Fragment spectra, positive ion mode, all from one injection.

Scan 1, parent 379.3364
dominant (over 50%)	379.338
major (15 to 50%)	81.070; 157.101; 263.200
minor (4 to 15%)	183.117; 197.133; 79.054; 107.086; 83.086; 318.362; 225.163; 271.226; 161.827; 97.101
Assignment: Fragments with one fitting formula: 157.101 C12H13+, 107.086 C8H11+, 97.101 C7H13+, 83.086 C6H11+, 81.070 C6H9+, 79.054 C6H7+. Formula: undetermined. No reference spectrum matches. Retention 14.6 min.

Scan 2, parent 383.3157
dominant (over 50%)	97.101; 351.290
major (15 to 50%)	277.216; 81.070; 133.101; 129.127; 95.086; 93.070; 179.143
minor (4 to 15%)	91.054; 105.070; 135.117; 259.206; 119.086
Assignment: Ion formula probably C23H43O4+. Retention 14.0 min.
Annotated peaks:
m/z 81.070 C6H9+
m/z 91.054 C7H7+
m/z 93.070 C7H9+
m/z 95.086 C7H11+
m/z 97.101 C7H13+
m/z 105.070 C8H9+
m/z 119.086 C9H11+
m/z 129.127 C8H17O+
m/z 133.101 C10H13+
m/z 135.117 C10H15+
m/z 179.143 C12H19O+
m/z 351.290 C22H39O3+ (loss of CH4O)

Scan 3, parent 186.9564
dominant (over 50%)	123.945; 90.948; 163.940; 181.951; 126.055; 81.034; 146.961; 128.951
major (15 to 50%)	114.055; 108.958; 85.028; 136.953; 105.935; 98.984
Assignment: Likely inorganic or metal-containing ion. Retention 17.1 min.

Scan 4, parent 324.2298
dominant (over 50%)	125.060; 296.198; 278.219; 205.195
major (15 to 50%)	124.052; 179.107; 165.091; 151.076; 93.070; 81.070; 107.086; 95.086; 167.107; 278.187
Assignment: Losses from the precursor: C2H4 to 296.198. Fragments with one fitting formula: 125.060 C7H9O2+, 107.086 C8H11+, 95.086 C7H11+, 93.070 C7H9+, 81.070 C6H9+. Formula: undetermined. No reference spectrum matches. Retention 13.6 min.

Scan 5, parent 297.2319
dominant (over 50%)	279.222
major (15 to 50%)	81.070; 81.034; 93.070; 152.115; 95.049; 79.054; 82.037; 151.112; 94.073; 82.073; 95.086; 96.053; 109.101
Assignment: Losses from the precursor: H2O to 279.222. Fragments with one fitting formula: 109.101 C8H13+, 95.086 C7H11+, 95.049 C6H7O+, 93.070 C7H9+, 81.070 C6H9+, 81.034 C5H5O+, 79.054 C6H7+. Formula: undetermined. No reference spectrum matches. Retention 12.6 min.

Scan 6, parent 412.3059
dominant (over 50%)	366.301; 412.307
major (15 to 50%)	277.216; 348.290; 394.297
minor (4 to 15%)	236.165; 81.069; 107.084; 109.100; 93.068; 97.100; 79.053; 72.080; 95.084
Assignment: Likely formula C23H41NO5 ([M+H]+, ion C23H42NO5+). Retention 10.7 min.
Annotated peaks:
m/z 236.165 C14H22NO2+
m/z 277.216 C18H29O2+
m/z 348.290 C22H38NO2+ (loss of CH2O2 + H2O)
m/z 366.301 C22H40NO3+ (loss of CH2O2)
m/z 394.297 C23H40NO4+ (loss of H2O)
m/z 412.307 C23H42NO5+ precursor

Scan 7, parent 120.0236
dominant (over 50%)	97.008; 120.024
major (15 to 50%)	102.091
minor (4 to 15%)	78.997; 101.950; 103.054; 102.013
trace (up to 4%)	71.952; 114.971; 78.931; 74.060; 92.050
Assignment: Formula: undetermined. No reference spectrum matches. Retention 17.3 min.

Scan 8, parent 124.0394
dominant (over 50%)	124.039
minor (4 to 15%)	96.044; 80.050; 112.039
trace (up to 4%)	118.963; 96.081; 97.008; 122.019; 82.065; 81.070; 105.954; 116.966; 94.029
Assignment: Likely formula C6H5NO2 ([M+H]+, ion C6H6NO2+). Retention 17.5 min.
Annotated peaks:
m/z 80.050 C5H6N+ (loss of CO2)
m/z 94.029 C5H4NO+ (loss of CH2O)
m/z 96.044 C5H6NO+ (loss of CO)
m/z 124.039 C6H6NO2+ precursor

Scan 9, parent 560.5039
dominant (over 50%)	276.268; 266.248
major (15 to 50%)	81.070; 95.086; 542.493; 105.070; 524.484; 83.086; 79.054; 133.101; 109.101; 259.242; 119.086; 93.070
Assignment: Probably Cer 36:4;O2, C36H65NO3, as [M+H]+. Retention 14.1 min.
Annotated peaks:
m/z 79.054 C6H7+
m/z 81.070 C6H9+
m/z 83.086 C6H11+
m/z 93.070 C7H9+
m/z 95.086 C7H11+
m/z 105.070 C8H9+
m/z 109.101 C8H13+
m/z 119.086 C9H11+
m/z 133.101 C10H13+
m/z 259.242 C19H31+
m/z 266.248 C17H32NO+
m/z 276.268 C19H34N+
m/z 524.484 C36H62NO+ (loss of 2 H2O)
m/z 542.493 C36H64NO2+ (loss of H2O)

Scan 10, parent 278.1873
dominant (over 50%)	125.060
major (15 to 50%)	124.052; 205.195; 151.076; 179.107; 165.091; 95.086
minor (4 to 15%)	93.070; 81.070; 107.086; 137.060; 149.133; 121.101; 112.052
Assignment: Fragments with one fitting formula: 149.133 C11H17+, 125.060 C7H9O2+, 121.101 C9H13+, 107.086 C8H11+, 95.086 C7H11+, 93.070 C7H9+, 81.070 C6H9+. Formula: undetermined. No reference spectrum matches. Retention 12.2 min.

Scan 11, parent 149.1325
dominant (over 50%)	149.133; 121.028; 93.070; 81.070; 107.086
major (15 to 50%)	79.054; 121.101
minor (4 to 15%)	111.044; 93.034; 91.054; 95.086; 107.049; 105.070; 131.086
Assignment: Ion formula C11H17+; adduct and structure open. Retention 10.9 min.
Annotated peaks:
m/z 79.054 C6H7+ (loss of C5H10)
m/z 81.070 C6H9+ (loss of C5H8)
m/z 91.054 C7H7+ (loss of C4H10)
m/z 93.070 C7H9+ (loss of C4H8)
m/z 95.086 C7H11+ (loss of C4H6)
m/z 105.070 C8H9+ (loss of C3H8)
m/z 107.086 C8H11+ (loss of C3H6)
m/z 121.101 C9H13+ (loss of C2H4)
m/z 149.133 C11H17+ precursor

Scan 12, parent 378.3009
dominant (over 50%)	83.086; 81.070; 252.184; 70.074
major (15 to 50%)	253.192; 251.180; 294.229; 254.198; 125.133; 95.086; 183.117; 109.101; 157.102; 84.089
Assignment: Ion formula probably C23H40NO3+. Retention 13.4 min.
Annotated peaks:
m/z 81.070 C6H9+
m/z 83.086 C6H11+
m/z 95.086 C7H11+
m/z 109.101 C8H13+
m/z 125.133 C9H17+
m/z 157.102 C12H13+
m/z 183.117 C14H15+

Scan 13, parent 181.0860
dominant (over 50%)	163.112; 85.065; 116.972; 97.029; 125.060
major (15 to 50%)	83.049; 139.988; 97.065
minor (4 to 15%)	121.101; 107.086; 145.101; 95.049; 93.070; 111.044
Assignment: Ion formula C10H13O3+; adduct and structure open. Retention 13.8 min.
Annotated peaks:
m/z 83.049 C5H7O+ (loss of C5H6O2)
m/z 85.065 C5H9O+ (loss of C5H4O2)
m/z 93.070 C7H9+ (loss of C3H4O3)
m/z 95.049 C6H7O+ (loss of C4H6O2)
m/z 97.029 C5H5O2+ (loss of C5H8O)
m/z 97.065 C6H9O+ (loss of C4H4O2)
m/z 107.086 C8H11+ (loss of C2H2O3)
m/z 111.044 C6H7O2+ (loss of C4H6O)
m/z 125.060 C7H9O2+ (loss of C3H4O)

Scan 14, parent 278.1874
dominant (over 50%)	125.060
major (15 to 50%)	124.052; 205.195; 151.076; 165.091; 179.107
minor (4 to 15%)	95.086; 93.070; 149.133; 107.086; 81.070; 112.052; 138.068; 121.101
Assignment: Fragments with one fitting formula: 149.133 C11H17+, 125.060 C7H9O2+, 121.101 C9H13+, 107.086 C8H11+, 95.086 C7H11+, 93.070 C7H9+, 81.070 C6H9+. Formula: undetermined. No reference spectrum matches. Retention 13.6 min.

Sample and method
Source: Solanum lycopersicum
Instrument: Q Exactive
Preparation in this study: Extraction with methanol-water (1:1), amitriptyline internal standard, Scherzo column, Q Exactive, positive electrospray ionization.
Extract: methanol-water (1:1)
Material: Seedling
Time: 1 days post planting
Method: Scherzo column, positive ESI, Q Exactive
Project: Tomato Endophyte Positive Mode
Accession: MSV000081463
